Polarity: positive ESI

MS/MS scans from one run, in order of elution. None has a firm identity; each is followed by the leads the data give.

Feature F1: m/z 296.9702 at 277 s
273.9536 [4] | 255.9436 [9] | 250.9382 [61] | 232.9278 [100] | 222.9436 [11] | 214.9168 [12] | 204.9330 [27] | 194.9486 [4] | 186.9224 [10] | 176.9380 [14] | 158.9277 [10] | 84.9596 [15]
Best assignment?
Reads as inorganic or metal-containing ion. Estimated probability 0.80.

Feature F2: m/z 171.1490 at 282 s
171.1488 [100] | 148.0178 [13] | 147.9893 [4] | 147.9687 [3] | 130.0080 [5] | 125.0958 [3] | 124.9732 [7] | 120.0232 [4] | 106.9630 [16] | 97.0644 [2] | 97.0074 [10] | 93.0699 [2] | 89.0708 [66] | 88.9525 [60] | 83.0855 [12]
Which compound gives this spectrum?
Ion C9H19N2O+, likely [M+H]+ of C9H18N2O; structure open.

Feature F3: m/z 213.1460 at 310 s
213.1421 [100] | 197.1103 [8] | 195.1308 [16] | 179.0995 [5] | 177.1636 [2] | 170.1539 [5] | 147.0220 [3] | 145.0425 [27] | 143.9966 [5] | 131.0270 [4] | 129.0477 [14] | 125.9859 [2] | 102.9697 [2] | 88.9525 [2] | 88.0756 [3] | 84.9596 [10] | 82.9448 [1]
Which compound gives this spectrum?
Unknown.

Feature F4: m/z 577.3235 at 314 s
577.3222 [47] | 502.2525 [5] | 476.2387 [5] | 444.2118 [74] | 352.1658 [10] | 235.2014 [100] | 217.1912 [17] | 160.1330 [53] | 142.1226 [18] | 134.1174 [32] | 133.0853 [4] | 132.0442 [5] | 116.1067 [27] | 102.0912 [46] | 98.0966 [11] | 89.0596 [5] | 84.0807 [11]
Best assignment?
Formula candidates: C29H45N4O8+ (100% of fragment height). Small ions: 160.1330 C8H18NO2+, 142.1226 C8H16NO+, 134.1174 C6H16NO2+, 116.1067 C6H14NO+, 102.0912 C5H12NO+, 98.0966 C6H12N+, 84.0807 C5H10N+.

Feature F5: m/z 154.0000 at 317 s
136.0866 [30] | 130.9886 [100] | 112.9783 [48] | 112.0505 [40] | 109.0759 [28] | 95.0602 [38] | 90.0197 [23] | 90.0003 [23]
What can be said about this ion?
No annotation.

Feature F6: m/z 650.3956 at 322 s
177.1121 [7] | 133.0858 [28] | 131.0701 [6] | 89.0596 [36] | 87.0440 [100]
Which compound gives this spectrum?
Likely CC(=O)OCCOCCOCCOCCOCCOCCOCCOCCOCCOCCOCCOCCOCCO (C28H56O15, [M+NH4]+). Estimated probability 0.75.
Peak formulas, by exact mass: 177.1121 C8H17O4+; 133.0858 C6H13O3+; 131.0701 C6H11O3+; 89.0596 C4H9O2+; 87.0440 C4H7O2+
Candidates for C28H56O15 [M+NH4]+, with the chance of each: CC(=O)OCCOCCOCCOCCOCCOCCOCCOCCOCCOCCOCCOCCOCCO, p=75%; something else, p=25%

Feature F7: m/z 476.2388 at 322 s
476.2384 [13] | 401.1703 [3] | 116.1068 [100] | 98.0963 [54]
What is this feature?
Formula candidates: C24H34N3O7+ (100% of fragment height). Top candidate: [M+H]+ of C24H33N3O7. If C24H34N3O7+: main product ions: 116.1068 C6H14NO+, 98.0963 C6H12N+.

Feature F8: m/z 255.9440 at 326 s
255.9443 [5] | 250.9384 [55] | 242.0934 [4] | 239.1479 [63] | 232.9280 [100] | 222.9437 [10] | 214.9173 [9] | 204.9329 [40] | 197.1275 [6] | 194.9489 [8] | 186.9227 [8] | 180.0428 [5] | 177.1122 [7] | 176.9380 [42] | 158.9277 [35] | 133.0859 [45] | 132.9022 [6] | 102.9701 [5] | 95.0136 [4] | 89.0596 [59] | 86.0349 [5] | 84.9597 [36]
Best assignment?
Reads as inorganic or metal-containing ion. Estimated probability 0.80.

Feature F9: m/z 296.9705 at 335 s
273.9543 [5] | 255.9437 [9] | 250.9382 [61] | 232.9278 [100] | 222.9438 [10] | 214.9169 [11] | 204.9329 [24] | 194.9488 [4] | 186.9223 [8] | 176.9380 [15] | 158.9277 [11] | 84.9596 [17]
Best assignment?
Reads as inorganic or metal-containing ion. Estimated probability 0.80.

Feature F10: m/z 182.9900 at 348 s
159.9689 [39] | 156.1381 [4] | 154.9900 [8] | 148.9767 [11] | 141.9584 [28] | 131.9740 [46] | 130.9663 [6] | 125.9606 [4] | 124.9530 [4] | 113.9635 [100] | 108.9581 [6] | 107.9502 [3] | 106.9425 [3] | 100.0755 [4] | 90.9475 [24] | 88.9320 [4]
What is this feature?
Reads as inorganic or metal-containing ion. Estimated probability 0.80.

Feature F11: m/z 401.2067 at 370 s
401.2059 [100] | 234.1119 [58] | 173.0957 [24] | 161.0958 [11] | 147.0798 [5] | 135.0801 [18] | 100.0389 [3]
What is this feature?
Ion C22H29N2O5+, likely [M+H]+ of C22H28N2O5; structure open. Estimated probability 0.88.
Peak formulas, by exact mass: 401.2059 C22H29N2O5+ (precursor); 234.1119 C13H16NO3+; 173.0957 C12H13O+; 161.0958 C11H13O+; 147.0798 C10H11O+; 135.0801 C9H11O+; 100.0389 C4H6NO2+
Candidates for C22H28N2O5 [M+H]+, with the chance of each: CC(Cc1ccc(OCC2CNC(=O)O2)cc1)NCC(O)COc1ccccc1 (in silico), p=20%; something else, p=80%

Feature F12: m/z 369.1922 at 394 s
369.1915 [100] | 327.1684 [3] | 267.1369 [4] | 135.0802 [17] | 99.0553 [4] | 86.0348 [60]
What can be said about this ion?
Formula candidates: C20H25N4O3+ (90% of fragment height). Top candidate: [M+H]+ of C20H24N4O3. If C20H25N4O3+: main product ions: 267.1369 C18H19O2+, 135.0802 C9H11O+, 99.0553 C4H7N2O+.

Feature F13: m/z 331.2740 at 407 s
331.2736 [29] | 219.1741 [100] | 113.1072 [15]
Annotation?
Ion C21H35N2O+, likely [M+H]+ of C21H34N2O; structure open. Likely class: Benzene and substituted derivatives. Estimated probability 0.72.
Peak formulas, by exact mass: 331.2736 C21H35N2O+ (precursor); 219.1741 C15H23O+; 113.1072 C6H13N2+

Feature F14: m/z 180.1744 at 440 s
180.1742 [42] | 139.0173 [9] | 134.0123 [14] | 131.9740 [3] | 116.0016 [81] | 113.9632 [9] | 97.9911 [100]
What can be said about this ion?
Tentative composition C12H22N+. Possibly formed in the source. Some main peaks are unassigned, so the spectrum may be mixed.

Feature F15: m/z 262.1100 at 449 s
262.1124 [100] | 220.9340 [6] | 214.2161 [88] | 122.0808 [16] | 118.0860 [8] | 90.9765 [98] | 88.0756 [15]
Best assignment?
Small ions: 122.0808 C4H12NO3+, 118.0860 C5H12NO2+, 88.0756 C4H10NO+.

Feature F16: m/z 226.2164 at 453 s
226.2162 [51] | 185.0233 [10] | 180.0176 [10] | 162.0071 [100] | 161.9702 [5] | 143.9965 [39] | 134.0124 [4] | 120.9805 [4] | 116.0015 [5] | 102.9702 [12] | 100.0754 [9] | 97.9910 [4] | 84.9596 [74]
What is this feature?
Tentative composition C14H28NO+. Another ion of the same compound would help confirm this. Some main peaks are unassigned, so the spectrum may be mixed.

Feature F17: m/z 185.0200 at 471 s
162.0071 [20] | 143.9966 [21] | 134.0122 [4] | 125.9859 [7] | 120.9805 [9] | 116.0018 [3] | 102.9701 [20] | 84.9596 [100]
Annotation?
Reads as inorganic or metal-containing ion. Estimated probability 0.80.

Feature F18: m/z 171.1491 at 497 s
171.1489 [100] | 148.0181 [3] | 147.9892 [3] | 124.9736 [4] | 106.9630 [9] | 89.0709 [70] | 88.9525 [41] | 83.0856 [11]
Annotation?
Ion C9H19N2O+, likely [M+H]+ of C9H18N2O; structure open. Estimated probability 0.82.
Peak formulas, by exact mass: 171.1489 C9H19N2O+ (precursor); 89.0709 C3H9N2O+ (C6H10 lost); 83.0856 C6H11+ (C3H8N2O lost)

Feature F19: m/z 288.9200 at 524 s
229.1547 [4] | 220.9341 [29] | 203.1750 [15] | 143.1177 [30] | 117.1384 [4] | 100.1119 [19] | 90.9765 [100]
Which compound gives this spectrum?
Reads as inorganic or metal-containing ion. This scan alone may not settle the call. Estimated probability 0.71.
